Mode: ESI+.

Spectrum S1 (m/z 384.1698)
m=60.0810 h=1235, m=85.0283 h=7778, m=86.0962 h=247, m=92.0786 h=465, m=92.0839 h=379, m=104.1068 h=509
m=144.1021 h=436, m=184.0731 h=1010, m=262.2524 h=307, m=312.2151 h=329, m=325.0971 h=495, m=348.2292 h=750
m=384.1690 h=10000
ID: Low-mass fragments fit 144.1021 C7H14NO2+, 104.1068 C5H14NO+, 85.0283 C4H5O2+, 60.0810 C3H10N+. tR 13.3 min.

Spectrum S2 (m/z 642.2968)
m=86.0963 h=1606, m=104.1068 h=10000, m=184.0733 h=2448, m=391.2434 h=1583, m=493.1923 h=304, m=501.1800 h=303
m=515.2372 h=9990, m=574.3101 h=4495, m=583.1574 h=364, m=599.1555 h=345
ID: Low-mass fragments fit 104.1068 C5H14NO+, 86.0963 C5H12N+. tR 13.3 min.

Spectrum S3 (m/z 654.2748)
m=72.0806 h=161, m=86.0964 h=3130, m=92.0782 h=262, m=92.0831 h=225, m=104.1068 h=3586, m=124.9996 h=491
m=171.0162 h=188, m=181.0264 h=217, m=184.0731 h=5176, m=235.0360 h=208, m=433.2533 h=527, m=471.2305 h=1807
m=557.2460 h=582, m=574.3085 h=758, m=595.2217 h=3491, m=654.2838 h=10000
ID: Neutral losses: HPO3 to 574.3085. Low-mass fragments fit 104.1068 C5H14NO+, 86.0964 C5H12N+. tR 13.3 min.

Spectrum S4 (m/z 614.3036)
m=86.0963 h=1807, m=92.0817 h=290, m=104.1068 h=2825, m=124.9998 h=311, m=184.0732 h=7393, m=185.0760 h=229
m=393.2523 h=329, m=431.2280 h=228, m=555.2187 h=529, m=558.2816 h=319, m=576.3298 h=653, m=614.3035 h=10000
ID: Ranked ion formulas (unconfirmed): C30H45N3NaO9+ (81% of fragment height). Low-mass fragments fit 104.1068 C5H14NO+, 86.0963 C5H12N+. tR 13.3 min.

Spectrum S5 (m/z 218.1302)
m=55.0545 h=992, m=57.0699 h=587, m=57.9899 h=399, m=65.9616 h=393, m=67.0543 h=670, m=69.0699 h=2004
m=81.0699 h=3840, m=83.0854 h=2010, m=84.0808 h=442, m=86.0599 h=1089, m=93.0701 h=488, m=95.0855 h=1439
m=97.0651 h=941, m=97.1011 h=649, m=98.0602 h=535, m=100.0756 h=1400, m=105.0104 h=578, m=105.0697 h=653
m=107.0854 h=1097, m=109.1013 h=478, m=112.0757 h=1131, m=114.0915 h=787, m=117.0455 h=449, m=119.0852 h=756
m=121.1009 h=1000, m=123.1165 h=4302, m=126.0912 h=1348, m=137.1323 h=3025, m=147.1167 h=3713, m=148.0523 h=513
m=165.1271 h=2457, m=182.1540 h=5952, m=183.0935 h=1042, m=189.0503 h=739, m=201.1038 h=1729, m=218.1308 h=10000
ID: Ion formula probably C11H21ClNO+. Estimated probability 0.64. tR 13.3 min.

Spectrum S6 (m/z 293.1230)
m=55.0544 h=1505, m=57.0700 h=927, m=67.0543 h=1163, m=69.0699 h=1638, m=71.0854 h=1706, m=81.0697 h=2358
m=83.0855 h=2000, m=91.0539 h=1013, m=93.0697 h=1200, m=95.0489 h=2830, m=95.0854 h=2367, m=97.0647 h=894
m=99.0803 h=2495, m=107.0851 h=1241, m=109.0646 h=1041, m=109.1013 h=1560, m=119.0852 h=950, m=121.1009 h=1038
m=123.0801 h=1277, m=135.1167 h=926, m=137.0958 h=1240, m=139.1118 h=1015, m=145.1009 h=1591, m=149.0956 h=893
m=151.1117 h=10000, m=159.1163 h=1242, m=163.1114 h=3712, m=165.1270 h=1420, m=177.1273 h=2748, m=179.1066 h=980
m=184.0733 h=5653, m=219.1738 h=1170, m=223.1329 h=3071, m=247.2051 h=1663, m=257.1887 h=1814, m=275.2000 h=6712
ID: Low-mass fragments fit 99.0803 C6H11O+, 95.0854 C7H11+, 95.0489 C6H7O+, 83.0855 C6H11+, 81.0697 C6H9+, 71.0854 C5H11+, 69.0699 C5H9+, 55.0544 C4H7+. tR 13.3 min.

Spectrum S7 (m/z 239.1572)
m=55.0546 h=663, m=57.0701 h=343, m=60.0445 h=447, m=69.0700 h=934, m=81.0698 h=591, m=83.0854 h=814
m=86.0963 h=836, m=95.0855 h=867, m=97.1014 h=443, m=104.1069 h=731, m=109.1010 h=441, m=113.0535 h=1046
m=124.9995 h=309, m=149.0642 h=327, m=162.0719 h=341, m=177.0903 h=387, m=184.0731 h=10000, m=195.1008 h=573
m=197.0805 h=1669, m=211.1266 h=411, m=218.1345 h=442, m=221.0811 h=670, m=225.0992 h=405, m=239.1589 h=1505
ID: Low-mass fragments fit 95.0855 C7H11+, 86.0963 C5H12N+, 83.0854 C6H11+, 81.0698 C6H9+, 69.0700 C5H9+, 55.0546 C4H7+. tR 13.2 min.

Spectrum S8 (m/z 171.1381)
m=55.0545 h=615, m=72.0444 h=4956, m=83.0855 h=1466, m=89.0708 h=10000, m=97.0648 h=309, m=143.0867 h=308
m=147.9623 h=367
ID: C10H19O2+; most likely C10H18O2 as [M+H]+. No structure assigned. tR 13.3 min.

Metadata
Organism: Homo sapiens
Preparation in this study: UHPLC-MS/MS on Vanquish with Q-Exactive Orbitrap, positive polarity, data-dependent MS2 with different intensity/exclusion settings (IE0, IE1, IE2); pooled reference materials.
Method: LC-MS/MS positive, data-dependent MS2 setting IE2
Material: serum (reference material SRM 971)
Study: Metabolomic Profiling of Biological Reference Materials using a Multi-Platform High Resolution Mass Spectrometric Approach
Tags: Metabolomics, Biofluid
